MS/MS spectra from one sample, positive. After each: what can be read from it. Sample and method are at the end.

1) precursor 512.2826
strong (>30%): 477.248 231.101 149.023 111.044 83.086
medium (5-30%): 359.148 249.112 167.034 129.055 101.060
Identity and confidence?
Tentative composition C26H42NO9+. Estimated probability 0.55. Observed at 5.0 min.
Structure candidates for C26H38O9 [M+NH4]+, most likely first: 24% O=C(O)CCCCC(=O)OCCCCCCOC(=O)c1ccc(C(=O)OCCCCCCO)cc1 | 76% other
Peak formulas, by exact mass: 477.248: C26H37O8+ | 249.112: C14H17O4+ | 231.101: C14H15O3+ | 167.034: C8H7O4+ | 149.023: C8H5O3+ | 129.055: C6H9O3+ | 111.044: C6H7O2+ | 101.060: C5H9O2+ | 83.086: C6H11+

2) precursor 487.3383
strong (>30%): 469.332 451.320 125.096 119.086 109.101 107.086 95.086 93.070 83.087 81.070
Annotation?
Tentative composition C30H47O5+. A better scan would help confirm this. Estimated probability 0.76. Observed at 4.9 min.
Peak formulas, by exact mass: 469.332: C30H45O4+ | 451.320: C30H43O3+ | 119.086: C9H11+ | 109.101: C8H13+ | 107.086: C8H11+ | 95.086: C7H11+ | 93.070: C7H9+ | 81.070: C6H9+

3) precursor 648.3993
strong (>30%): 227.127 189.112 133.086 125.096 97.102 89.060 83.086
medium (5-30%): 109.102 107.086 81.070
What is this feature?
Tentative composition C32H58NO12+. Estimated probability 0.52. Observed at 4.9 min.
Peak formulas, by exact mass: 227.127: C12H19O4+ | 189.112: C9H17O4+ | 109.102: C8H13+ | 107.086: C8H11+ | 97.102: C7H13+ | 89.060: C4H9O2+ | 83.086: C6H11+ | 81.070: C6H9+

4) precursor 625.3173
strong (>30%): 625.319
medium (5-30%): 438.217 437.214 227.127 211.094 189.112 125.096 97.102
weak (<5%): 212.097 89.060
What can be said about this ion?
Tentative composition C30H50NaO12+. Observed at 4.9 min.
Peak formulas, by exact mass: 625.319: precursor | 437.214: C21H34NaO8+ | 227.127: C12H19O4+ | 211.094: C9H16NaO4+ | 189.112: C9H17O4+ | 97.102: C7H13+ | 89.060: C4H9O2+

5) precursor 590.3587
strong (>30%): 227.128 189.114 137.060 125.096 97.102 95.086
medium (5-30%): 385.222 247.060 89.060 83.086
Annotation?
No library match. No formula scored well. By mass alone: 97.102 C7H13+, 95.086 C7H11+, 89.060 C4H9O2+, 83.086 C6H11+. Often a marker: 89.060 (polyethylene glycol unit); isomers are possible. Observed at 4.9 min.

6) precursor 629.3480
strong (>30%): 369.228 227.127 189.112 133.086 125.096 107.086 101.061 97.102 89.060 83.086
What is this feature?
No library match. No formula scored well. By mass alone: 107.086 C8H11+, 97.102 C7H13+, 89.060 C4H9O2+, 83.086 C6H11+. Often a marker: 89.060 (polyethylene glycol unit); isomers are possible. Observed at 4.9 min.

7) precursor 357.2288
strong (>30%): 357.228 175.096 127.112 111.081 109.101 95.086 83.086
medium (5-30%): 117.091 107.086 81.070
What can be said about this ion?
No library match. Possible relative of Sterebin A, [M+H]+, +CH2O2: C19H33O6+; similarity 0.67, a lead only. Tentative formulas, best first: C19H33O6+, score 0.26. By mass alone: 117.091 C6H13O2+, 111.081 C7H11O+, 109.101 C8H13+, 107.086 C8H11+, 95.086 C7H11+, 83.086 C6H11+, 81.070 C6H9+. Observed at 5.0 min.

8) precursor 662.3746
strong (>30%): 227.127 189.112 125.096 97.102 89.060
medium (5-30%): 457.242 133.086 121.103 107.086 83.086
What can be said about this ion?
Tentative composition C32H56NO13+. A better scan would help confirm this. Estimated probability 0.73. Observed at 5.0 min.
Peak formulas, by exact mass: 457.242: C23H37O9+ | 227.127: C12H19O4+ | 189.112: C9H17O4+ | 107.086: C8H11+ | 97.102: C7H13+ | 89.060: C4H9O2+ | 83.086: C6H11+

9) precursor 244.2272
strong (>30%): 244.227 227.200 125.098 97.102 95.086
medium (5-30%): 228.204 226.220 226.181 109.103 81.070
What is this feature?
Composition C14H30NO2+; not identified further. A better scan would help confirm this. Estimated probability 0.97. Observed at 5.0 min.
Peak formulas, by exact mass: 244.227: precursor | 227.200: C14H27O2+ | 97.102: C7H13+ | 95.086: C7H11+ | 81.070: C6H9+

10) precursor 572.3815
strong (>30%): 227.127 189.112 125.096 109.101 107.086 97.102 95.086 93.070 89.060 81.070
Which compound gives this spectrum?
Tentative composition C30H54NO9+. This spectrum alone may not be enough to confirm it. Estimated probability 0.52. Observed at 4.9 min.
Peak formulas, by exact mass: 227.127: C12H19O4+ | 189.112: C9H17O4+ | 109.101: C8H13+ | 107.086: C8H11+ | 97.102: C7H13+ | 95.086: C7H11+ | 93.070: C7H9+ | 89.060: C4H9O2+ | 81.070: C6H9+

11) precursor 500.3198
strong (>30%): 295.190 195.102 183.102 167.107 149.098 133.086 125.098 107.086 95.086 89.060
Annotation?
Likely formula C26H42O8 ([M+NH4]+, ion C26H46NO8+). A better scan would help confirm this. Estimated probability 0.83. Observed at 4.9 min.
Peak formulas, by exact mass: 295.190: C17H27O4+ | 195.102: C11H15O3+ | 183.102: C10H15O3+ | 167.107: C10H15O2+ | 107.086: C8H11+ | 95.086: C7H11+ | 89.060: C4H9O2+

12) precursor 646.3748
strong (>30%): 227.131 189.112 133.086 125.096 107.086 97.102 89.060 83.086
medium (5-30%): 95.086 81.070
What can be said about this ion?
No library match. No formula scored well. By mass alone: 107.086 C8H11+, 97.102 C7H13+, 95.086 C7H11+, 89.060 C4H9O2+, 83.086 C6H11+, 81.070 C6H9+. Often a marker: 89.060 (polyethylene glycol unit); isomers are possible. Observed at 5.0 min.

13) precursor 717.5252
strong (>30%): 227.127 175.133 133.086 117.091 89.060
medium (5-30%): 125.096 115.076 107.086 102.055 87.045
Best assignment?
Tentative composition C36H75O13+. What was isolated is the M+2 isotope of that ion. Estimated probability 0.55. Observed at 4.8 min.

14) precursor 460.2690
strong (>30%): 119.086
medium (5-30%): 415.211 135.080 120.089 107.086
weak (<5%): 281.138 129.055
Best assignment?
Tentative composition C26H38NO6+. A better scan would help confirm this. Estimated probability 0.86. Observed at 4.9 min.
Peak formulas, by exact mass: 415.211: C24H31O6+ | 119.086: C9H11+ | 107.086: C8H11+

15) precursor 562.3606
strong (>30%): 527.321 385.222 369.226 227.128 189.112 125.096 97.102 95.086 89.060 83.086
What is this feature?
Tentative composition C28H52NO10+. Observed at 4.9 min.
Peak formulas, by exact mass: 527.321: C28H47O9+ | 385.222: C20H33O7+ | 369.226: C20H33O6+ | 227.128: C12H19O4+ | 189.112: C9H17O4+ | 97.102: C7H13+ | 95.086: C7H11+ | 89.060: C4H9O2+ | 83.086: C6H11+

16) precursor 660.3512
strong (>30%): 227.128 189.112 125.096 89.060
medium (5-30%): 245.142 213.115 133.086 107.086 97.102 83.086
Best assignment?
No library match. No formula scored well. By mass alone: 107.086 C8H11+, 97.102 C7H13+, 89.060 C4H9O2+, 83.086 C6H11+. Often a marker: 89.060 (polyethylene glycol unit); isomers are possible. Observed at 4.9 min.

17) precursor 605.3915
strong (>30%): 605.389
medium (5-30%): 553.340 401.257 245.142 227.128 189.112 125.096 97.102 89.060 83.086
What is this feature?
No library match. No formula scored well. By mass alone: 97.102 C7H13+, 89.060 C4H9O2+, 83.086 C6H11+. Often a marker: 89.060 (polyethylene glycol unit); isomers are possible. Observed at 5.0 min.

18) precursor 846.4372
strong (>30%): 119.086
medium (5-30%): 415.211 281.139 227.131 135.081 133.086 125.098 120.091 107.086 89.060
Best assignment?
Likely formula C24H30O6 ([2M+NH4]+, ion C48H64NO12+). Another ion of the same compound would help confirm this. Estimated probability 0.74. Observed at 4.9 min.
Peak formulas, by exact mass: 415.211: C24H31O6+ | 281.139: C15H21O5+ | 119.086: C9H11+ | 107.086: C8H11+

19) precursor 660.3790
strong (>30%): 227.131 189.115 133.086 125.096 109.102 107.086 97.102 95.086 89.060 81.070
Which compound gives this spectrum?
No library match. No formula scored well. By mass alone: 109.102 C8H13+, 107.086 C8H11+, 97.102 C7H13+, 95.086 C7H11+, 89.060 C4H9O2+, 81.070 C6H9+. Often a marker: 89.060 (polyethylene glycol unit); isomers are possible. Observed at 5.0 min.

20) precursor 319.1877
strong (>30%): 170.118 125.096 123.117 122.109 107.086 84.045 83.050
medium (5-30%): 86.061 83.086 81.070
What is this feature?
Tentative composition C14H27N2O6+. Another ion of the same compound would help confirm this. Estimated probability 0.73. Observed at 5.0 min.
Peak formulas, by exact mass: 170.118: C9H16NO2+ | 123.117: C9H15+ | 107.086: C8H11+ | 86.061: C4H8NO+ | 84.045: C4H6NO+ | 83.086: C6H11+ | 83.050: C5H7O+ | 81.070: C6H9+

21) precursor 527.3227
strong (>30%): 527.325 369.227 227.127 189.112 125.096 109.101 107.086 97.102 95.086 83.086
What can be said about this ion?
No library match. Tentative formulas, best first: C28H47O9+, score 0.42. By mass alone: 109.101 C8H13+, 107.086 C8H11+, 97.102 C7H13+, 95.086 C7H11+, 83.086 C6H11+. Observed at 4.9 min.

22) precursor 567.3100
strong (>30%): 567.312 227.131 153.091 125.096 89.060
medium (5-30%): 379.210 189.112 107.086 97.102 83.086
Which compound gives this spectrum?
Likely formula C28H48O10 ([M+Na]+, ion C28H48NaO10+). Another ion of the same compound would help confirm this. Estimated probability 0.71. Observed at 4.9 min.
Peak formulas, by exact mass: 567.312: precursor | 189.112: C9H17O4+ | 153.091: C9H13O2+ | 107.086: C8H11+ | 97.102: C7H13+ | 89.060: C4H9O2+ | 83.086: C6H11+

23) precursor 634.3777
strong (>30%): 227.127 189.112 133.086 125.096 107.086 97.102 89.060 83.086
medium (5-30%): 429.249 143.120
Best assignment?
Tentative composition C31H56NO12+. Estimated probability 0.61. Observed at 4.9 min.
Peak formulas, by exact mass: 429.249: C22H37O8+ | 227.127: C12H19O4+ | 189.112: C9H17O4+ | 107.086: C8H11+ | 97.102: C7H13+ | 89.060: C4H9O2+ | 83.086: C6H11+

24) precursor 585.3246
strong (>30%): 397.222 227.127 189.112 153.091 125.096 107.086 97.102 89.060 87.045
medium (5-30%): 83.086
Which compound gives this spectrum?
Tentative composition C30H49O11+. Observed at 4.9 min.
Peak formulas, by exact mass: 397.222: C21H33O7+ | 227.127: C12H19O4+ | 189.112: C9H17O4+ | 153.091: C9H13O2+ | 107.086: C8H11+ | 97.102: C7H13+ | 89.060: C4H9O2+ | 87.045: C4H7O2+ | 83.086: C6H11+

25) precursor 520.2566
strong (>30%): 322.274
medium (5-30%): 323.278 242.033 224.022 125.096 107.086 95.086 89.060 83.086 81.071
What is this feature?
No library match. No formula scored well. By mass alone: 107.086 C8H11+, 95.086 C7H11+, 89.060 C4H9O2+, 83.086 C6H11+, 81.071 C6H9+. Observed at 4.9 min.

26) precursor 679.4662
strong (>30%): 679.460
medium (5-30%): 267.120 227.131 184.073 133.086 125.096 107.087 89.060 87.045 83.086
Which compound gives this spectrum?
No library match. No formula scored well. By mass alone: 89.060 C4H9O2+, 87.045 C4H7O2+, 83.086 C6H11+. Often a marker: 89.060 (polyethylene glycol unit); isomers are possible. Observed at 4.9 min.

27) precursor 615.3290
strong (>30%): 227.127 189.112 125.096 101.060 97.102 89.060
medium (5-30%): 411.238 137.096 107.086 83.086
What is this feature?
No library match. Tentative formulas, best first: C31H52O10P+, score 0.26. By mass alone: 107.086 C8H11+, 101.060 C5H9O2+, 97.102 C7H13+, 89.060 C4H9O2+, 83.086 C6H11+. Often a marker: 89.060 (polyethylene glycol unit); isomers are possible. Observed at 5.0 min.

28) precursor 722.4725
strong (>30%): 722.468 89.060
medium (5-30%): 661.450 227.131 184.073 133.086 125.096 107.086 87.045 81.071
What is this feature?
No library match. Tentative formulas, best first: C40H69NO8P+, score 0.16. By mass alone: 107.086 C8H11+, 89.060 C4H9O2+, 87.045 C4H7O2+, 81.071 C6H9+. Often a marker: 89.060 (polyethylene glycol unit); isomers are possible. Observed at 4.8 min.

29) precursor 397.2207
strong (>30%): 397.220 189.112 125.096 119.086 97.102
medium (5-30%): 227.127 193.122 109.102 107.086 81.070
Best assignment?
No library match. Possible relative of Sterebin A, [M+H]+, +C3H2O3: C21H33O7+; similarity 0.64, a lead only. Tentative formulas, best first: C21H33O7+, score 0.42. By mass alone: 119.086 C9H11+, 109.102 C8H13+, 107.086 C8H11+, 97.102 C7H13+, 81.070 C6H9+. Observed at 4.9 min.

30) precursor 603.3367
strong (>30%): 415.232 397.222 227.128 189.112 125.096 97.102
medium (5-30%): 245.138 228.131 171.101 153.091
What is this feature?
Tentative composition C30H51O12+. Observed at 4.9 min.
Peak formulas, by exact mass: 415.232: C21H35O8+ | 397.222: C21H33O7+ | 245.138: C12H21O5+ | 227.128: C12H19O4+ | 189.112: C9H17O4+ | 171.101: C9H15O3+ | 153.091: C9H13O2+ | 97.102: C7H13+

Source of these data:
Listed for the study as a whole: Homo sapiens, environmental samples
MS platform: Orbitrap (Q-Exactive)
Preparation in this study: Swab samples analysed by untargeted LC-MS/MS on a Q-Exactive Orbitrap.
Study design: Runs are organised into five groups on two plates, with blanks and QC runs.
Sample metadata: material: swab
